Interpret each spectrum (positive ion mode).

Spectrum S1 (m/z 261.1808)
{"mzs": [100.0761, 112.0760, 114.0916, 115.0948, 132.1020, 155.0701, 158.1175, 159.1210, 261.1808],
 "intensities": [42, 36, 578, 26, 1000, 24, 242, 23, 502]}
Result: Best ion formula, uncertain: C12H25N2O4+. Confidence 0.85. RT 0.4 min.
Peak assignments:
- 100.0761 C5H10NO+
- 114.0916 C6H12NO+
- 132.1020 C6H14NO2+
- 158.1175 C8H16NO2+
- 261.1808 C12H25N2O4+ (precursor)

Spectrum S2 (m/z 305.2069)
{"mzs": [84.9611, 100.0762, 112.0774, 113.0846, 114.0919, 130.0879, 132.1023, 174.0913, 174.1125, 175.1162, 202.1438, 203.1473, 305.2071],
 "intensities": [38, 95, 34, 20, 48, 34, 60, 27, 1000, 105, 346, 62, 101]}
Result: Best ion formula, uncertain: C14H29N2O5+. Confidence 0.55. RT 0.4 min.
Peak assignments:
- 100.0762 C5H10NO+
- 114.0919 C6H12NO+
- 132.1023 C6H14NO2+
- 174.1125 C8H16NO3+
- 202.1438 C10H20NO3+
- 305.2071 C14H29N2O5+ (precursor)

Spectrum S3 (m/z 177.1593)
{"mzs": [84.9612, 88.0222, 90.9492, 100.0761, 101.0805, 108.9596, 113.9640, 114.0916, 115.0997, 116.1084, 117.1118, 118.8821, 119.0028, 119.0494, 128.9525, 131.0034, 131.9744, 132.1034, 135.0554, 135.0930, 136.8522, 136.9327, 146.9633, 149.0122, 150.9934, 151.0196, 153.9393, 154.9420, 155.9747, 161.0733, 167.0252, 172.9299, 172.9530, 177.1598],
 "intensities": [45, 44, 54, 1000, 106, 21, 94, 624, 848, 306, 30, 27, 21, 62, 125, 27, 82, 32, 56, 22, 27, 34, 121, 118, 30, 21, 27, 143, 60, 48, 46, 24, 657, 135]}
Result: Best ion formula, uncertain: C8H21N2O2+. Confidence 0.73. RT 0.4 min.
Peak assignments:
- 100.0761 C5H10NO+
- 114.0916 C6H12NO+
- 116.1084 C6H14NO+
- 177.1598 C8H21N2O2+ (precursor)

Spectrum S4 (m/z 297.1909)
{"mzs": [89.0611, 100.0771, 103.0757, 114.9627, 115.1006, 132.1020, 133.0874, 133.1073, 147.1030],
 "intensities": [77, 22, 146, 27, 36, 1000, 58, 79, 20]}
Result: Best ion formula, uncertain: C13H29O7+. Much of the strong signal is not assigned to this ion. RT 0.4 min.

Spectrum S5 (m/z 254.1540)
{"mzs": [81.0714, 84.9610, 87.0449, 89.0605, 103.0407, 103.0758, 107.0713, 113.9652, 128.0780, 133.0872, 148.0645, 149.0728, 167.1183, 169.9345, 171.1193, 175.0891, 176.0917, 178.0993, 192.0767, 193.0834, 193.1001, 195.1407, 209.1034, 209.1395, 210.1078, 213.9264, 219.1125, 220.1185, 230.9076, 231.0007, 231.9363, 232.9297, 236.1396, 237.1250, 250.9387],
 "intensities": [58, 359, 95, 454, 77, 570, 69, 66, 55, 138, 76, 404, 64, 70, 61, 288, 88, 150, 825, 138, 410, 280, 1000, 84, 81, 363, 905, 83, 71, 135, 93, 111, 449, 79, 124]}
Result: By mass alone: 89.0605 C4H9O2+, 81.0714 C6H9+. No confident formula. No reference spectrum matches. RT 0.4 min.

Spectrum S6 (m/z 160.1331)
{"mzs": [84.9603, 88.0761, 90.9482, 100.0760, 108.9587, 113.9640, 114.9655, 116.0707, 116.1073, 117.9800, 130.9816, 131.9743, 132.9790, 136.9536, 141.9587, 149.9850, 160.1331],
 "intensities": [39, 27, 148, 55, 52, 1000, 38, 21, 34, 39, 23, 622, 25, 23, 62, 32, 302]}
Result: Best ion formula, uncertain: C8H18NO2+. This scan alone may not settle the call. Much of the strong signal is not assigned to this ion. RT 0.4 min.

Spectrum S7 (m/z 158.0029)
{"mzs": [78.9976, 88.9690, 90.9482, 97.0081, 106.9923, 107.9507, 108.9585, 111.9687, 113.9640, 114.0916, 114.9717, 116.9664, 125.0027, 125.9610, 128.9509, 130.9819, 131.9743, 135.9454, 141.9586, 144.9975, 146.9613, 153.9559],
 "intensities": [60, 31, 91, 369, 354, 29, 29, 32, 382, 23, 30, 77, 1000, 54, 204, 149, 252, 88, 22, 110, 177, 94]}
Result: Likely inorganic or metal-containing ion. Confidence 0.80. RT 0.4 min.

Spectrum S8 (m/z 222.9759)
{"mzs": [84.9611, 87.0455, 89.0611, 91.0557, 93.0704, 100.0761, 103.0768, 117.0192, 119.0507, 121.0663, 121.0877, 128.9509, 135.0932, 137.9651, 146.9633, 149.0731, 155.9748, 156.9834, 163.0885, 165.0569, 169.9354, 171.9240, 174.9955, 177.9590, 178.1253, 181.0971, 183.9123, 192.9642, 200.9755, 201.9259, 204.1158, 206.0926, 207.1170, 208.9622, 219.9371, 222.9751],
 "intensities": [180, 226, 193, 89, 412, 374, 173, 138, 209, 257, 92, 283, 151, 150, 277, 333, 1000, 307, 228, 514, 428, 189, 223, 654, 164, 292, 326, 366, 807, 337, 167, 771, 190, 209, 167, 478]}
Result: Reads as iron adduct ion (FeC8H9NOS+). Confidence 0.93. RT 0.4 min.

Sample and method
Sample origin: Homo sapiens
MS platform: Q Exactive
Preparation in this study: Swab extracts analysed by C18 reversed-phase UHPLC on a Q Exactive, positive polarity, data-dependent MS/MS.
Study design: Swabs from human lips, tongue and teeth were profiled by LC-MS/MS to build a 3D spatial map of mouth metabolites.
Material: mouth swab
Method: C18 RP-UHPLC, Q Exactive, positive mode
Project: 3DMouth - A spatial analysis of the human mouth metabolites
